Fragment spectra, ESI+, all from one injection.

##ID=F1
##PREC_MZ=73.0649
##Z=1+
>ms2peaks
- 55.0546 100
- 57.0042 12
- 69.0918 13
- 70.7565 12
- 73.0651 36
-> C4H9O+; most likely C4H8O as [M+H]+. No structure assigned. tR 2.8 min. Energy setting: 35.
Peak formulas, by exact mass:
  55.0546 C4H7+ loss of H2O
  73.0651 C4H9O+ (precursor)
Chance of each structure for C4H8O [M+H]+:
  2-methylpropanal, CC(C)C=O: 0.37
  Butanone, CCC(C)=O: 0.14
  Butanal, CCCC=O: 0.10
  not listed: 0.39

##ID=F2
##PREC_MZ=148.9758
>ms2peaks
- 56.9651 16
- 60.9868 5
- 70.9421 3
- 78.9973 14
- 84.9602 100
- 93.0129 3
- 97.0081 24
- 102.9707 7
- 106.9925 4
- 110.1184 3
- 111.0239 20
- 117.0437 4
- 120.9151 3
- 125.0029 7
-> Reads as inorganic or metal-containing ion. This scan alone may not settle the call. The spectrum may be mixed. tR 2.7 min. Energy setting: 35.

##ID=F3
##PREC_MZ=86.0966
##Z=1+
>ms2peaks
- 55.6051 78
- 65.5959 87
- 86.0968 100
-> Composition C5H12N+; not identified further. May be an in-source fragment. Much of the strong signal is not assigned to this ion. tR 2.8 min. Energy setting: 35.

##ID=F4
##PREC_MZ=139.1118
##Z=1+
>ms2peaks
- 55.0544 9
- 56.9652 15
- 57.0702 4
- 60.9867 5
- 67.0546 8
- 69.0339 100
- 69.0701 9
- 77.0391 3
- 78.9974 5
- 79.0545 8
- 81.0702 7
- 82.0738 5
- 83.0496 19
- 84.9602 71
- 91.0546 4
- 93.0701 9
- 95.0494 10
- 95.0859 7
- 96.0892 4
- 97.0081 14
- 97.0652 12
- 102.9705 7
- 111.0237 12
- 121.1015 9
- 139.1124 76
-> C9H15O+; most likely C9H14O as [M+H]+. No structure assigned. Likely class: Organooxygen compounds. tR 2.7 min. Energy setting: 35.
Peak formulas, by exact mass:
  55.0544 C4H7+ loss of C5H8O
  67.0546 C5H7+ loss of C4H8O
  69.0339 C4H5O+ loss of C5H10
  69.0701 C5H9+ loss of C4H6O
  79.0545 C6H7+ loss of C3H8O
  81.0702 C6H9+ loss of C3H6O
  83.0496 C5H7O+ loss of C4H8
  93.0701 C7H9+ loss of C2H6O
  95.0494 C6H7O+ loss of C3H8
  95.0859 C7H11+ loss of C2H4O
  97.0652 C6H9O+ loss of C3H6
  121.1015 C9H13+ loss of H2O
  139.1124 C9H15O+ (precursor)
Chance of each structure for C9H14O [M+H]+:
  Isophorone, CC1=CC(=O)CC(C)(C)C1: 0.49
  3,4,5-trimethylcyclohex-2-en-1-one, CC1=CC(=O)CC(C)C1C: 0.09
  3,5-dimethylcyclohept-2-en-1-one, CC1=CC(=O)CCC(C)C1: 0.05
  5-ethyl-3-methylcyclohex-2-en-1-one, CCC1CC(=O)C=C(C)C1: 0.05
  not listed: 0.32

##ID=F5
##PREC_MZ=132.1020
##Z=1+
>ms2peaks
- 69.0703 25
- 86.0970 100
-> [M+H]+ of C6H13NO2; probably Isoleucine, CCC(C)C(N)C(=O)O or a near isomer. tR 2.7 min. Energy setting: 35.
Peak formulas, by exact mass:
  69.0703 C5H9+ loss of CH5NO2
  86.0970 C5H12N+ loss of CH2O2
Chance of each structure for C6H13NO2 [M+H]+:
  Isoleucine, CCC(C)C(N)C(=O)O: 0.83
  not listed: 0.17

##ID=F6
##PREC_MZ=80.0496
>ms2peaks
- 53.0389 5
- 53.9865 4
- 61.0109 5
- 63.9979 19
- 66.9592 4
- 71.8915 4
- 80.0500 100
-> Tentative composition C5H6N+. This scan alone may not settle the call. tR 2.7 min. Energy setting: 35.

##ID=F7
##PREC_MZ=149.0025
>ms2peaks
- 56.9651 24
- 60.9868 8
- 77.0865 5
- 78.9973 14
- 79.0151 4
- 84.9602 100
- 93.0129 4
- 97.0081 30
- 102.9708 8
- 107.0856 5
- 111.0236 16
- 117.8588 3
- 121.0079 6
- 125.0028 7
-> Likely calcium adduct ion: CaC5H5N2O+. The spectrum may be mixed. tR 2.8 min. Energy setting: 35.

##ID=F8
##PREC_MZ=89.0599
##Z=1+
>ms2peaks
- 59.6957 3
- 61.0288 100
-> Composition C4H9O2+; not identified further. This scan alone may not settle the call. tR 2.7 min. Energy setting: 35.
Peak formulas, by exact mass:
  61.0288 C2H5O2+ loss of C2H4
Chance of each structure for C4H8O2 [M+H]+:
  Ethyl acetate, CCOC(C)=O: 0.17
  not listed: 0.83

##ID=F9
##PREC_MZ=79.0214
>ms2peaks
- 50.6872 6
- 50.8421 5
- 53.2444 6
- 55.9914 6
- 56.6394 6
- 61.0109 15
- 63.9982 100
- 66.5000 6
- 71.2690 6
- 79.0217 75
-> [M+H]+ of C2H6OS; a weak lead is Dimethyl sulfoxide, C[S+](C)[O-] or something close to it. tR 2.7 min. Energy setting: 35.
Peak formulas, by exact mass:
  61.0109 C2H5S+ loss of H2O
  79.0217 C2H7OS+ (precursor)
Chance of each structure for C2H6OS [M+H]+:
  Dimethyl sulfoxide, C[S+](C)[O-]: 0.48
  2-Mercaptoethanol, OCCS: 0.17
  1-sulfanylethanol, CC(O)S: 0.05
  not listed: 0.30

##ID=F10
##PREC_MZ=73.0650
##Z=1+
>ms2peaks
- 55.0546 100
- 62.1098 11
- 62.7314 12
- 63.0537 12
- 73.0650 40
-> C4H9O+; most likely C4H8O as [M+H]+. No structure assigned. Likely class: Organooxygen compounds. tR 2.7 min. Energy setting: 35.
Peak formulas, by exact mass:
  55.0546 C4H7+ loss of H2O
  73.0650 C4H9O+ (precursor)
Chance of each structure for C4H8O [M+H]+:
  2-methylpropanal, CC(C)C=O: 0.15
  Butanone, CCC(C)=O: 0.15
  Butanal, CCCC=O: 0.15
  not listed: 0.55

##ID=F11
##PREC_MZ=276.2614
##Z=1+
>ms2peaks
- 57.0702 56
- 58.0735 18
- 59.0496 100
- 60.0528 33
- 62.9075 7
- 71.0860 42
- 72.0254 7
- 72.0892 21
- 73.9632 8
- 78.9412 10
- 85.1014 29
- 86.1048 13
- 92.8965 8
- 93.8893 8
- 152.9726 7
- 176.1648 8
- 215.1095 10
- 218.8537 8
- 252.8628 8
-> C16H35O3+; most likely C16H34O3 as [M+H]+. No structure assigned. The selected precursor is its M+1 isotope peak. tR 2.7 min. Energy setting: 35.

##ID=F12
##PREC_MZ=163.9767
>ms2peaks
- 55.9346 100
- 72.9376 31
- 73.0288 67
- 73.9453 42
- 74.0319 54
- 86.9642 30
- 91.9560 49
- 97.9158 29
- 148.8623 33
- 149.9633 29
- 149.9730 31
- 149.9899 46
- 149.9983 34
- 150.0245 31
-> Reads as inorganic or metal-containing ion. This scan alone may not settle the call. tR 2.7 min. Energy setting: 35.

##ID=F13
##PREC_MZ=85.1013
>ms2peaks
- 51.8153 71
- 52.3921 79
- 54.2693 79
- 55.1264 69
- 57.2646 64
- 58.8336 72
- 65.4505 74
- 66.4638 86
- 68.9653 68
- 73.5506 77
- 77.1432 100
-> Tentative composition C6H13+. This scan alone may not settle the call. Much of the strong signal is not assigned to this ion. The spectrum may be mixed. tR 2.7 min. Energy setting: 35.

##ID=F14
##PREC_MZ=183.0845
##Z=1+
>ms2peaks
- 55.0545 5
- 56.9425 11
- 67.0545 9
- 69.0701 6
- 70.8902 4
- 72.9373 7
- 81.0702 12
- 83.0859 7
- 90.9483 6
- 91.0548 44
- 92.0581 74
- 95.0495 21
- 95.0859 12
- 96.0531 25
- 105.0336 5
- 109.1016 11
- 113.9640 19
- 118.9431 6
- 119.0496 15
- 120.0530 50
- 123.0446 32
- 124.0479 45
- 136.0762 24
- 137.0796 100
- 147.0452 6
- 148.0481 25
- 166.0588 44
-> Composition C9H12NO3+; not identified further. The selected precursor is its M+1 isotope peak. tR 2.7 min. Energy setting: 35.

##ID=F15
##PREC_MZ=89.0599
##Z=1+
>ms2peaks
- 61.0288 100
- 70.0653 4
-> C4H9O2+; most likely C4H8O2 as [M+H]+. No structure assigned. tR 2.8 min. Energy setting: 35.
Peak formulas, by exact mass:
  61.0288 C2H5O2+ loss of C2H4
Chance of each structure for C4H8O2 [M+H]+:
  Ethyl acetate, CCOC(C)=O: 0.36
  Isopropyl formate, CC(C)OC=O: 0.09
  not listed: 0.55

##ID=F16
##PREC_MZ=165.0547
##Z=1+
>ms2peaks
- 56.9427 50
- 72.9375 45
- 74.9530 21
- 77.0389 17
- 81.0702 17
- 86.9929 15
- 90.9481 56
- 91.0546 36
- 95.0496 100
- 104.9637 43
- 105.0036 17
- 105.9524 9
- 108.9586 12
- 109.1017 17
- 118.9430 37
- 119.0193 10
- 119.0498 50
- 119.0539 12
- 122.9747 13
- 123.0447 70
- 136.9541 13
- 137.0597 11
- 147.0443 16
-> Tentative composition C9H9O3+. Much of the strong signal is not assigned to this ion. The spectrum may be mixed. tR 2.7 min. Energy setting: 35.

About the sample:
Organism or sample type: Vibrio cholerae
Mass spectrometer: Thermo Fusion Orbitrap
This injection: material: bacterial cells; method: rp pos; strain: N16961 background; sample source: Bacterial origin; factor: mutanat
Title: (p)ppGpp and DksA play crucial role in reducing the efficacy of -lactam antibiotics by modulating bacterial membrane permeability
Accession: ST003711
